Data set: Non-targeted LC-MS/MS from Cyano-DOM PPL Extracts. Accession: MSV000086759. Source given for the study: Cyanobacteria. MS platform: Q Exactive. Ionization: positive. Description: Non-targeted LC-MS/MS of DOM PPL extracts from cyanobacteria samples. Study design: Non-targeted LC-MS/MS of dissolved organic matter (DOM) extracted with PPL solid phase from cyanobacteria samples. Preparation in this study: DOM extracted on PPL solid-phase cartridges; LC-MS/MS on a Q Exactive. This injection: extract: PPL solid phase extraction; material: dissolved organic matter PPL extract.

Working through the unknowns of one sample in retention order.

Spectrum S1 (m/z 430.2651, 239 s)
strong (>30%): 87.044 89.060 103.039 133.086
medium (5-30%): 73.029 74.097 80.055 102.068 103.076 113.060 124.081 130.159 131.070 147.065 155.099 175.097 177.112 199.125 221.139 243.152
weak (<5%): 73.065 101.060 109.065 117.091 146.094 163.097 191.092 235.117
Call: Ion C18H40NO10+, likely [M+NH4]+ of C18H36O10; structure open.
Possible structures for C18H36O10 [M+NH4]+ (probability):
  6% CCOC(=O)COCCOCCOCCOCCOCCOCCOCCO
  6% COC(=O)CCOCCOCCOCCOCCOCCOCCOCCO
  88% not listed
Annotated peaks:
  73.029 C3H5O2+
  87.044 C4H7O2+
  89.060 C4H9O2+
  103.039 C4H7O3+
  103.076 C5H11O2+
  113.060 C6H9O2+
  131.070 C6H11O3+
  133.086 C6H13O3+
  147.065 C6H11O4+
  175.097 C8H15O4+
  177.112 C8H17O4+
  221.139 C10H21O5+

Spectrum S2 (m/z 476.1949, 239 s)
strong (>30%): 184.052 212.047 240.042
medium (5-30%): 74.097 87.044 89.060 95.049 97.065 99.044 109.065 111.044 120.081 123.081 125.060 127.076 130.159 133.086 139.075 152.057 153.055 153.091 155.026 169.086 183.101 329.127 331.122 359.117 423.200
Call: Low-mass fragments fit 153.055 C8H9O3+, 133.086 C6H13O3+, 130.159 C8H20N+, 127.076 C7H11O2+, 125.060 C7H9O2+, 123.081 C8H11O+, 120.081 C8H10N+, 111.044 C6H7O2+, 109.065 C7H9O+, 99.044 C5H7O2+, 97.065 C6H9O+, 95.049 C6H7O+, 89.060 C4H9O2+, 87.044 C4H7O2+, 74.097 C4H12N+. Commonly read as 133.086 (polyethylene glycol unit), 89.060 (polyethylene glycol unit), though other structures fit. Ranked ion formulas (unconfirmed): C23H31N3O6P+ (100% of fragment height). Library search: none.

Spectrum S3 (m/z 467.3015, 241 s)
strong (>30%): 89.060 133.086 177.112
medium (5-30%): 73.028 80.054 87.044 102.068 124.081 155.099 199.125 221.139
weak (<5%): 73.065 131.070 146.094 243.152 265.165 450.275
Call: Ranked ion formulas (unconfirmed): C26H43O7+ (72% of fragment height). Under C26H43O7+: assigned ions: 87.044 C4H7O2+, 73.028 C3H5O2+. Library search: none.

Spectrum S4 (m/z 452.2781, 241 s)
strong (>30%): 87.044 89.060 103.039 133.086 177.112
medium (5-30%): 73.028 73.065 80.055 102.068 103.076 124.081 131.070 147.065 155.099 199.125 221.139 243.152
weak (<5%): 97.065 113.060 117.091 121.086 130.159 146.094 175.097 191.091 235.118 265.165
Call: Ranked ion formulas (unconfirmed): C21H43NO7P+ (92% of fragment height). Top candidate: [M+H]+ of C21H42NO7P. Under C21H43NO7P+: fragment formulas: 177.112 C8H17O4+, 175.097 C8H15O4+, 147.065 C6H11O4+, 133.086 C6H13O3+, 131.070 C6H11O3+, 130.159 C8H20N+, 113.060 C6H9O2+, 103.076 C5H11O2+, 103.039 C4H7O3+, 97.065 C6H9O+, 89.060 C4H9O2+, 87.044 C4H7O2+, 73.065 C4H9O+, 73.028 C3H5O2+. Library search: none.

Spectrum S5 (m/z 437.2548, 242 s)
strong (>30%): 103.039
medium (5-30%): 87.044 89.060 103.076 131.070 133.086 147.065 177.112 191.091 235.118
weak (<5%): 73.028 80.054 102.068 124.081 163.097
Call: Ranked ion formulas (unconfirmed): C24H37O7+ (91% of fragment height). Under C24H37O7+: peaks explained: 235.118 C10H19O6+, 191.091 C8H15O5+, 147.065 C6H11O4+, 131.070 C6H11O3+, 103.076 C5H11O2+, 103.039 C4H7O3+, 87.044 C4H7O2+. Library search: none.

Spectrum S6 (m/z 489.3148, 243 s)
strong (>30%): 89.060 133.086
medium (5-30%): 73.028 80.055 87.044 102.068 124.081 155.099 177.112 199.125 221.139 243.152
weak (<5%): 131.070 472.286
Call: Low-mass fragments fit 133.086 C6H13O3+, 89.060 C4H9O2+, 87.044 C4H7O2+, 73.028 C3H5O2+. Commonly read as 133.086 (polyethylene glycol unit), 89.060 (polyethylene glycol unit), though other structures fit. No confident formula. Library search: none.

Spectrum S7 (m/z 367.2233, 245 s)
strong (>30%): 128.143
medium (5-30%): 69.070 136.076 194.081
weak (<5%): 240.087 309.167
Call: Ion C19H31N2O5+, likely [M+H]+ of C19H30N2O5; structure open.
Possible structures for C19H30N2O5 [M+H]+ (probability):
  12% CCCCCCCC(N)C(O)C(=O)NC(Cc1ccc(O)cc1)C(=O)O (in silico)
  88% not listed
Annotated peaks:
  69.070 C5H9+
  128.143 C8H18N+
  136.076 C8H10NO+
  194.081 C10H12NO3+ (C9H19NO2 lost)

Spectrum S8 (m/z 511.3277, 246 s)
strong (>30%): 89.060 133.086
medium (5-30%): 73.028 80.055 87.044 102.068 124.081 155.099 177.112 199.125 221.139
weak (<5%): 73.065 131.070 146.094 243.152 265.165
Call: Low-mass fragments fit 133.086 C6H13O3+, 89.060 C4H9O2+, 87.044 C4H7O2+, 73.028 C3H5O2+. Commonly read as 133.086 (polyethylene glycol unit), 89.060 (polyethylene glycol unit), though other structures fit. No confident formula. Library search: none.

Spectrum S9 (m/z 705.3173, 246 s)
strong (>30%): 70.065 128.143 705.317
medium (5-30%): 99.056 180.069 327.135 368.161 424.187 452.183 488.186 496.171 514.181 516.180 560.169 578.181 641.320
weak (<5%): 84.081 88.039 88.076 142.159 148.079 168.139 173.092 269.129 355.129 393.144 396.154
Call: Low-mass fragments fit 128.143 C8H18N+, 99.056 C4H7N2O+, 70.065 C4H8N+. Commonly read as 70.065 (proline immonium), though other structures fit. No confident formula. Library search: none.

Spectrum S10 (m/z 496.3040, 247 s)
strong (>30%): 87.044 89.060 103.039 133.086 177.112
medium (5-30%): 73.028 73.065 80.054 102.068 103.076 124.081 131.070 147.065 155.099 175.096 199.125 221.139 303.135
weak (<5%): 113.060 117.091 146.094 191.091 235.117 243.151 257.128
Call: Ranked ion formulas (unconfirmed): C23H47NO8P+ (90% of fragment height). Top candidate: [M+H]+ of C23H46NO8P. Under C23H47NO8P+: main product ions: 221.139 C10H21O5+, 177.112 C8H17O4+, 175.096 C8H15O4+, 147.065 C6H11O4+, 133.086 C6H13O3+, 131.070 C6H11O3+, 113.060 C6H9O2+, 103.076 C5H11O2+, 103.039 C4H7O3+, 89.060 C4H9O2+, 87.044 C4H7O2+, 73.065 C4H9O+, 73.028 C3H5O2+. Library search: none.

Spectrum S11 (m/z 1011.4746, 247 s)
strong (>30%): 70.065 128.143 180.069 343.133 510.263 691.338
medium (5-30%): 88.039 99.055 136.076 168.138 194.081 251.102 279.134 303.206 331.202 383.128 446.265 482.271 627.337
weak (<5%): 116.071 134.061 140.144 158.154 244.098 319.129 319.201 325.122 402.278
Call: Low-mass fragments fit 128.143 C8H18N+, 99.055 C4H7N2O+, 88.039 C3H6NO2+, 70.065 C4H8N+. Commonly read as 70.065 (proline immonium), though other structures fit. No confident formula. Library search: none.

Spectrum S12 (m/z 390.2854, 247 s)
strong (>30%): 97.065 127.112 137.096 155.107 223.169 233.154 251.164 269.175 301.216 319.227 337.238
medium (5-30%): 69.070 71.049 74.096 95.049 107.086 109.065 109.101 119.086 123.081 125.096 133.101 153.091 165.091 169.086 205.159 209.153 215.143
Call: Ion C20H40NO6+, likely [M+NH4]+ of C20H36O6; structure open. A better scan would help confirm this.
Annotated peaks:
  69.070 C5H9+
  71.049 C4H7O+
  95.049 C6H7O+
  97.065 C6H9O+
  107.086 C8H11+
  109.065 C7H9O+
  109.101 C8H13+
  119.086 C9H11+
  123.081 C8H11O+
  125.096 C8H13O+
  127.112 C8H15O+
  133.101 C10H13+
  137.096 C9H13O+
  153.091 C9H13O2+
  155.107 C9H15O2+
  165.091 C10H13O2+
  169.086 C9H13O3+
  205.159 C14H21O+ (C6H19NO5 lost)
  209.153 C13H21O2+ (C7H19NO4 lost)
  301.216 C20H29O2+ (H11NO4 lost)
  319.227 C20H31O3+ (H9NO3 lost)
  337.238 C20H33O4+ (2 H2O + NH3 lost)

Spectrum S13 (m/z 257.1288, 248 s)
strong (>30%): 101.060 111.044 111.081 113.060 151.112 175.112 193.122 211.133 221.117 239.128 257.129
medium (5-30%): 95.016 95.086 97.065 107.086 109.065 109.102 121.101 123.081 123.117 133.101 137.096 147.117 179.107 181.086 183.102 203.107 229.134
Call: Losses from the precursor: CO to 229.134. Low-mass fragments fit 151.112 C10H15O+, 147.117 C11H15+, 137.096 C9H13O+, 133.101 C10H13+, 123.117 C9H15+, 123.081 C8H11O+, 121.101 C9H13+, 113.060 C6H9O2+, 111.081 C7H11O+, 111.044 C6H7O2+, 109.102 C8H13+, 109.065 C7H9O+, 107.086 C8H11+, 101.060 C5H9O2+, 97.065 C6H9O+, 95.086 C7H11+. Ranked ion formulas (unconfirmed): C15H17N2O2+ (78% of fragment height). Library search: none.

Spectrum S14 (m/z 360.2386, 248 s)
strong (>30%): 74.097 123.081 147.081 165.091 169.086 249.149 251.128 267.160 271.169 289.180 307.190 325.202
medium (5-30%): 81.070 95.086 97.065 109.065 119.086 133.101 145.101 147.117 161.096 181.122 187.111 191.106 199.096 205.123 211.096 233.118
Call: Best ion formula, uncertain: C18H34NO6+.
Annotated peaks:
  81.070 C6H9+
  95.086 C7H11+
  97.065 C6H9O+
  109.065 C7H9O+
  119.086 C9H11+
  123.081 C8H11O+
  133.101 C10H13+
  145.101 C11H13+
  147.081 C10H11O+
  147.117 C11H15+
  161.096 C11H13O+ (C7H21NO5 lost)
  165.091 C10H13O2+ (C8H21NO4 lost)
  169.086 C9H13O3+ (C9H21NO3 lost)
  181.122 C11H17O2+ (C7H17NO4 lost)
  187.111 C13H15O+ (C5H19NO5 lost)
  191.106 C12H15O2+ (C6H19NO4 lost)
  199.096 C10H15O4+ (C8H19NO2 lost)
  249.149 C15H21O3+ (C3H13NO3 lost)
  267.160 C15H23O4+ (C3H11NO2 lost)
  271.169 C18H23O2+ (H11NO4 lost)
  289.180 C18H25O3+ (H9NO3 lost)
  307.190 C18H27O4+ (2 H2O + NH3 lost)
  325.202 C18H29O5+ (H2O + NH3 lost)

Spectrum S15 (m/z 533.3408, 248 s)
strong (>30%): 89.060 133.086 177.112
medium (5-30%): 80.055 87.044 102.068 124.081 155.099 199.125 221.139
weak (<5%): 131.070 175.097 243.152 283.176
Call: Low-mass fragments fit 133.086 C6H13O3+, 89.060 C4H9O2+, 87.044 C4H7O2+. Commonly read as 133.086 (polyethylene glycol unit), 89.060 (polyethylene glycol unit), though other structures fit. No confident formula. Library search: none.

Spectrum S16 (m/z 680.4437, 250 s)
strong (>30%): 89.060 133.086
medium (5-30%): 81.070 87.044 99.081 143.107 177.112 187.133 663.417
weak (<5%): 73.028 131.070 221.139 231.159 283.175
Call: Tentatively OCCOCCOCCOCCOCCOCCOCCCCOCCOCCOCCOCCOCCOCCOCCO or a related isomer (C30H62O15, [M+NH4]+).
Possible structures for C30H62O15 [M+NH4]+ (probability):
  30% CCOCCOCCOCCOCCOCCOCCOCCOCCOCCOCCOCCOCCOCCOCCO
  17% OCCOCCOCCOCCOCCOCCOCCCCOCCOCCOCCOCCOCCOCCOCCO
  53% not listed
Annotated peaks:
  73.028 C3H5O2+
  81.070 C6H9+
  87.044 C4H7O2+
  89.060 C4H9O2+
  99.081 C6H11O+
  131.070 C6H11O3+
  133.086 C6H13O3+
  143.107 C8H15O2+
  177.112 C8H17O4+
  187.133 C10H19O3+
  231.159 C12H23O4+
  663.417 C30H63O15+ (NH3 lost)

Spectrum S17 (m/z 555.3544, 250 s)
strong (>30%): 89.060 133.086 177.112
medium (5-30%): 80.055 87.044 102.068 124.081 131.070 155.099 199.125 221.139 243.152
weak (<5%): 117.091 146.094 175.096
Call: Low-mass fragments fit 133.086 C6H13O3+, 131.070 C6H11O3+, 89.060 C4H9O2+, 87.044 C4H7O2+. Commonly read as 133.086 (polyethylene glycol unit), 89.060 (polyethylene glycol unit), though other structures fit. No confident formula. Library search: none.

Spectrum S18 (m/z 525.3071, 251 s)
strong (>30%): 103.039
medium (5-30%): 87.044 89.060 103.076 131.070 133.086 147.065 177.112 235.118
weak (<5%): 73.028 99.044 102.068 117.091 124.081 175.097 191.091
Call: Ranked ion formulas (unconfirmed): C28H45O9+ (94% of fragment height). Under C28H45O9+: peaks explained: 235.118 C10H19O6+, 191.091 C8H15O5+, 177.112 C8H17O4+, 147.065 C6H11O4+, 133.086 C6H13O3+, 131.070 C6H11O3+, 103.076 C5H11O2+, 103.039 C4H7O3+, 89.060 C4H9O2+, 87.044 C4H7O2+. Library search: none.

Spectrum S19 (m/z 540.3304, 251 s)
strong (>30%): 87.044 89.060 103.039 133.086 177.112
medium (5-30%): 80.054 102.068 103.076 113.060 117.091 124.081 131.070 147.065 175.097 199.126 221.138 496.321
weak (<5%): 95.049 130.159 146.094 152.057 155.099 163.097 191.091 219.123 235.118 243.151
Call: Ranked ion formulas (unconfirmed): C25H51NO9P+ (87% of fragment height). Top candidate: [M+H]+ of C25H50NO9P. Under C25H51NO9P+: peaks explained: 235.118 C10H19O6+, 221.138 C10H21O5+, 191.091 C8H15O5+, 177.112 C8H17O4+, 175.097 C8H15O4+, 147.065 C6H11O4+, 133.086 C6H13O3+, 131.070 C6H11O3+, 117.091 C6H13O2+, 113.060 C6H9O2+, 103.076 C5H11O2+, 103.039 C4H7O3+, 89.060 C4H9O2+, 87.044 C4H7O2+. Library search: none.
